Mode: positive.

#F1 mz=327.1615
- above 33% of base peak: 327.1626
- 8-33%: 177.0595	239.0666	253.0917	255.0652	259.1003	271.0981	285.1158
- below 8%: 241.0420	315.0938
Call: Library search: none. Formula: undetermined. Neutral losses: C3H6 to 285.1158, C4H8 to 271.0981, C5H8 to 259.1003. Elutes at 1.8 min.

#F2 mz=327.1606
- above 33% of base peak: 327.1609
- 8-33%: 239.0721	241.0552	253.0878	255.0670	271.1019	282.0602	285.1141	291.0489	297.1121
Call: Composition C20H23O4+; not identified further. A better scan would help confirm this. Elutes at 1.8 min.

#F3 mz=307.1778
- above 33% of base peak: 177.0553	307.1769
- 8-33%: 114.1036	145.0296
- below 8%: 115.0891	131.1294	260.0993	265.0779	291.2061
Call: [M+H]+ of C15H22N4O3, probably Feruloyl agmatine, COc1cc(C=CC(=O)NCCCCNC(=N)N)ccc1O. Class: Cinnamic acids and derivatives. Elutes at 1.9 min.
Ranked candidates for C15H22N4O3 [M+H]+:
- Feruloyl agmatine, COc1cc(C=CC(=O)NCCCCNC(=N)N)ccc1O, p=0.73
- not listed, p=0.27
Peak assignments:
- m/z 307.1769 C15H23N4O3+ precursor
- m/z 177.0553 C10H9O3+ feruloyl acylium
- m/z 145.0296 C9H5O2+
- m/z 131.1294 C5H15N4+

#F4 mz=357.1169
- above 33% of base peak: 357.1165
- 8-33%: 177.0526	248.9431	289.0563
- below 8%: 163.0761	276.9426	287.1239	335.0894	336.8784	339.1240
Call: Composition C14H22NaO9+; not identified further. A better scan would help confirm this. Elutes at 1.9 min.

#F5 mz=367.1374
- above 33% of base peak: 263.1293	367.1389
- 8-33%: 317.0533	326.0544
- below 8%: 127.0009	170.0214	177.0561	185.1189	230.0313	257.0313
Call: C16H24NaO8+; most likely C16H24O8 as [M+Na]+. No structure assigned. A better scan would help confirm this. Elutes at 1.9 min.
Peak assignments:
- m/z 367.1389 C16H24NaO8+ precursor
- m/z 263.1293 C15H19O4+
- m/z 177.0561 C10H9O3+
- m/z 127.0009 C3H4NaO4+

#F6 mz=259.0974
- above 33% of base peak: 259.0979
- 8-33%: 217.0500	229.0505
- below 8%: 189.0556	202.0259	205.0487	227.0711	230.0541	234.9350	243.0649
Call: C15H15O4+; most likely C15H14O4 as [M+H]+. No structure assigned. Elutes at 2.0 min.
Ranked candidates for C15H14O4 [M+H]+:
- Xanthoxyletin, COc1c2c(cc3oc(=O)ccc13)OC(C)(C)C=C2, p=0.24
- 5-Methoxyseselin, COc1cc2c(c3oc(=O)ccc13)C=CC(C)(C)O2, p=0.07
- not listed, p=0.69
Peak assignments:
- m/z 259.0979 C15H15O4+ precursor
- m/z 243.0649 C14H11O4+
- m/z 229.0505 C13H9O4+
- m/z 227.0711 C14H11O3+
- m/z 217.0500 C12H9O4+
- m/z 205.0487 C11H9O4+
- m/z 189.0556 C11H9O3+

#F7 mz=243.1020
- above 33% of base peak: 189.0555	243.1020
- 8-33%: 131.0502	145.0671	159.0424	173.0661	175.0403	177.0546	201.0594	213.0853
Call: Composition C15H15O3+; not identified further. Elutes at 2.0 min.

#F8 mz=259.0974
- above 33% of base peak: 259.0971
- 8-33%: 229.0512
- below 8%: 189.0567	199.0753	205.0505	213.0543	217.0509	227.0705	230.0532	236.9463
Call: C15H15O4+; most likely C15H14O4 as [M+H]+. No structure assigned. Elutes at 2.0 min.
Ranked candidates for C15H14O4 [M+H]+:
- Xanthoxyletin, COc1c2c(cc3oc(=O)ccc13)OC(C)(C)C=C2, p=0.24
- 5-Methoxyseselin, COc1cc2c(c3oc(=O)ccc13)C=CC(C)(C)O2, p=0.07
- not listed, p=0.69
Peak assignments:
- m/z 259.0971 C15H15O4+ precursor
- m/z 229.0512 C13H9O4+
- m/z 227.0705 C14H11O3+
- m/z 217.0509 C12H9O4+
- m/z 213.0543 C13H9O3+
- m/z 205.0505 C11H9O4+
- m/z 199.0753 C13H11O2+

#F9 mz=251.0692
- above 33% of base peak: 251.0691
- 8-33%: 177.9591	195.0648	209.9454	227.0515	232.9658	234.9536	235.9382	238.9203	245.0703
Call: Composition C14H12NaO3+; not identified further. Another ion of the same compound would help confirm this. Elutes at 2.0 min.

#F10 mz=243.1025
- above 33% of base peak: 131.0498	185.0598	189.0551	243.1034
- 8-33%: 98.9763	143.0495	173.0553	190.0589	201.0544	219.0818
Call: C15H15O3+; most likely C15H14O3 as [M+H]+. No structure assigned. Class: Coumarins and derivatives. Elutes at 2.0 min.
Ranked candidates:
- Auraptenol, C=C(C)C(O)Cc1c(OC)ccc2ccc(=O)oc12 as [M+H-H2O]+, p=0.08
- Meranzin, COc1ccc2ccc(=O)oc2c1CC(O)C(C)(C)O as [M+H-2H2O]+, p=0.07
- not listed, p=0.85
Peak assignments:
- m/z 243.1034 C15H15O3+ precursor
- m/z 201.0544 C12H9O3+
- m/z 189.0551 C11H9O3+
- m/z 185.0598 C12H9O2+
- m/z 143.0495 C10H7O+
- m/z 131.0498 C9H7O+

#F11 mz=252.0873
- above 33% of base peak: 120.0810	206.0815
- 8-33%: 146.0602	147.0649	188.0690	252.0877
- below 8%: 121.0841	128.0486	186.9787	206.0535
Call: [M+H]+ of C12H13NO5, probably n-carboxyacetyl-d-phenylalanine, O=C(O)CC(=O)NC(Cc1ccccc1)C(=O)O. Elutes at 2.1 min.
Ranked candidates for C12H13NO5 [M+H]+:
- n-carboxyacetyl-d-phenylalanine, O=C(O)CC(=O)NC(Cc1ccccc1)C(=O)O, p=0.72
- not listed, p=0.28
Peak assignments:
- m/z 252.0877 C12H14NO5+ precursor
- m/z 206.0815 C11H12NO3+
- m/z 188.0690 C11H10NO2+
- m/z 147.0649 C6H11O4+
- m/z 146.0602 C9H8NO+
- m/z 128.0486 C9H6N+
- m/z 120.0810 C8H10N+ phenylalanine immonium

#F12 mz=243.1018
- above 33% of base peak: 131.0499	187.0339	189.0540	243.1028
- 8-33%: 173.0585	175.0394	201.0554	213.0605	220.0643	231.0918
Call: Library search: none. Formula: undetermined. Neutral losses: C3H6 to 201.0554, C5H8 to 175.0394. Elutes at 2.1 min.

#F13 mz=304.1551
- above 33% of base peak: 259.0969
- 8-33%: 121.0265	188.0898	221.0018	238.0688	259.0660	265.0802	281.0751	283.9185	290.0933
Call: Composition C17H22NO4+; not identified further. A better scan would help confirm this. Some main peaks are unassigned, so the spectrum may be mixed. Elutes at 2.1 min.

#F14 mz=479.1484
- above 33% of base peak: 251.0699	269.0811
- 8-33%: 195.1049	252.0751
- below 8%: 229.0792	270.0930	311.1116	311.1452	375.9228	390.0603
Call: Ion formula probably C28H24NaO6+. A better scan would help confirm this. Elutes at 2.1 min.
Peak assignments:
- m/z 311.1452 C23H19O+
- m/z 269.0811 C16H13O4+

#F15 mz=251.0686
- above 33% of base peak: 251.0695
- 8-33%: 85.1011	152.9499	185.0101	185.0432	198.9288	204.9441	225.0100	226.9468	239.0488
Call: Ion formula probably C14H12NaO3+. Another ion of the same compound would help confirm this. Some main peaks are unassigned, so the spectrum may be mixed. Elutes at 2.1 min.

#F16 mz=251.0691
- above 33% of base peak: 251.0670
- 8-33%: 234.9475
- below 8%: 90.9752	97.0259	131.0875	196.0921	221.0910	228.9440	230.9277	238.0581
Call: Ion formula probably C14H12NaO3+. Another ion of the same compound would help confirm this. Elutes at 2.2 min.

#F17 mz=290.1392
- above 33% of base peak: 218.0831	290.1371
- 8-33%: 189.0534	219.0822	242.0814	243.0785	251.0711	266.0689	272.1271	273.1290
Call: Ion formula probably C16H20NO4+. Elutes at 2.2 min.

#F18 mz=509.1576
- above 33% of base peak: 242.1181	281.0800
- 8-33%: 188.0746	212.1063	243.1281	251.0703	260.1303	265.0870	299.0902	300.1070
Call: Ion formula probably C26H30KO8+. Another ion of the same compound would help confirm this. Elutes at 2.2 min.

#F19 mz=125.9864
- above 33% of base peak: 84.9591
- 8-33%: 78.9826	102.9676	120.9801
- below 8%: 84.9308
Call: Probably not a sample metabolite as such: calcium adduct ion, CaC3H4NO2+. Elutes at 2.2 min.

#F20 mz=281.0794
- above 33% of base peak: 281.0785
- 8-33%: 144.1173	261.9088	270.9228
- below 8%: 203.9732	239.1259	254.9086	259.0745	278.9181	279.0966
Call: Composition C15H14NaO4+; not identified further. Another ion of the same compound would help confirm this. Elutes at 2.2 min.

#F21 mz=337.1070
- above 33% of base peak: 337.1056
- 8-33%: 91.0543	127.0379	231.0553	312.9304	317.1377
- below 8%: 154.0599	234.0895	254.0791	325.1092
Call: Ion formula probably C20H17O5+. Elutes at 2.2 min.

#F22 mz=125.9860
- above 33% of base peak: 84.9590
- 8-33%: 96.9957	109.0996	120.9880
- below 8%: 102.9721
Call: Probably not a sample metabolite as such: calcium adduct ion, CaC3H4NO2+. A better scan would help confirm this. Elutes at 2.3 min.

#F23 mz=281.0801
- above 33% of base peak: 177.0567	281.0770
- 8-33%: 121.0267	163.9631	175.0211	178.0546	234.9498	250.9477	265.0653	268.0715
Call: Ion formula probably C15H14NaO4+. Another ion of the same compound would help confirm this. Some main peaks are unassigned, so the spectrum may be mixed. Elutes at 2.3 min.

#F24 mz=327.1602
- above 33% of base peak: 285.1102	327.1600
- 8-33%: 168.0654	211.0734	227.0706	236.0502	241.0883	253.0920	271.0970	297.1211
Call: Ion formula probably C20H23O4+. Elutes at 2.3 min.

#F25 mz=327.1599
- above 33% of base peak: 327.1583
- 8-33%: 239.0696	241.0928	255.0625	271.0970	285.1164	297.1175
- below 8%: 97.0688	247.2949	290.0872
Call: Ion formula probably C20H23O4+. Elutes at 2.3 min.

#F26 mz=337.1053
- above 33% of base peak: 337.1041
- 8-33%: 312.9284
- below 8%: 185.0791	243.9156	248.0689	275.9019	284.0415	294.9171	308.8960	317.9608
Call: Composition C18H18NaO5+; not identified further. Another ion of the same compound would help confirm this. Elutes at 2.4 min.

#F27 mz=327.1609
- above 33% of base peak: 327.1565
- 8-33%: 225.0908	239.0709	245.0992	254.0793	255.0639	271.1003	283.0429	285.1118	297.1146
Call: Ion formula probably C20H23O4+. A better scan would help confirm this. Elutes at 2.4 min.

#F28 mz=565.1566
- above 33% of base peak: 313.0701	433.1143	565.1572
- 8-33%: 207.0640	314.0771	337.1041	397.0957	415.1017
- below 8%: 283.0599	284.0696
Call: C26H29O14+; most likely C26H28O14 as [M+H]+. No structure assigned. Elutes at 2.4 min.
Ranked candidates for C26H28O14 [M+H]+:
- O=c1cc(-c2ccc(O)cc2)oc2c(C3OC(CO)C(O)C(O)C3OC3OCC(O)C(O)C3O)c(O)cc(O)c12, p=0.06
- O=c1cc(-c2ccc(O)cc2)oc2c(C3OC(CO)C(O)C(O)C3OC3OC(CO)C(O)C3O)c(O)cc(O)c12, p=0.04
- not listed, p=0.90
Peak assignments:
- m/z 433.1143 C21H21O10+
- m/z 415.1017 C21H19O9+
- m/z 397.0957 C14H21O13+
- m/z 337.1041 C20H17O5+
- m/z 313.0701 C17H13O6+
- m/z 283.0599 C16H11O5+
- m/z 207.0640 C11H11O4+

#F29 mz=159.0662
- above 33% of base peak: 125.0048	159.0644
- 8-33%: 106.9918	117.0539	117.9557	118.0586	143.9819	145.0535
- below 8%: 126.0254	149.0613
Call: Ion formula probably C7H11O4+. A better scan would help confirm this. Elutes at 2.5 min.

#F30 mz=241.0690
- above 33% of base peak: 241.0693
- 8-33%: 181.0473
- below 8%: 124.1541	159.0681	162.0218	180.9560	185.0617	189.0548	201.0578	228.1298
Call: [M+Na]+ of C9H14O6; a weak lead is triacetin, CC(=O)OCC(COC(C)=O)OC(C)=O or something close to it. Elutes at 2.5 min.
Ranked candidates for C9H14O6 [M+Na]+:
- triacetin, CC(=O)OCC(COC(C)=O)OC(C)=O, p=0.43
- dimethyl 3-acetyloxypentanedioate, COC(=O)CC(CC(=O)OC)OC(C)=O, p=0.07
- not listed, p=0.50
Peak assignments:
- m/z 241.0693 C9H14NaO6+ precursor
- m/z 181.0473 C7H10NaO4+

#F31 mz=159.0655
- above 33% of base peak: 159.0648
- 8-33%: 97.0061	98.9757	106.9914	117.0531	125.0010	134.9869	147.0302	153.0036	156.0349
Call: Ion formula probably C7H11O4+. Elutes at 2.5 min.

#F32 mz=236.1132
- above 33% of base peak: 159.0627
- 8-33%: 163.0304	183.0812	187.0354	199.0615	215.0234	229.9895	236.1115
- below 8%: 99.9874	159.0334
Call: Composition C9H18NO6+; not identified further. A better scan would help confirm this. Some main peaks are unassigned, so the spectrum may be mixed. Elutes at 2.5 min.

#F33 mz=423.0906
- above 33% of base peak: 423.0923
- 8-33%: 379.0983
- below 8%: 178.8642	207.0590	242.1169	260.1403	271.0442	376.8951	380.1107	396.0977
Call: Ion formula probably C17H20NaO11+. A better scan would help confirm this. Elutes at 2.5 min.

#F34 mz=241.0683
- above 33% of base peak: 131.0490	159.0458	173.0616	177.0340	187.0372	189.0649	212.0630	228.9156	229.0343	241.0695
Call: Composition C9H14NaO6+; not identified further. A better scan would help confirm this. Some main peaks are unassigned, so the spectrum may be mixed. Elutes at 2.6 min.

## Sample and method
Sample origin: Citrus sinensis
Mass spectrometer: maXis 4G
Study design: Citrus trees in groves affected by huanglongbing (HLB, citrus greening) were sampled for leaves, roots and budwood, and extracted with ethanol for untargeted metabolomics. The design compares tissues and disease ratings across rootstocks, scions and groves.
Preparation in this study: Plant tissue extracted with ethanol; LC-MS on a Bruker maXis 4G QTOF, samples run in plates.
Strain: Parson Brown
Genotype: rootstock: Sour Orange
Health: Sick
Hlb disease rating: 4.5
Material: Budwood
Data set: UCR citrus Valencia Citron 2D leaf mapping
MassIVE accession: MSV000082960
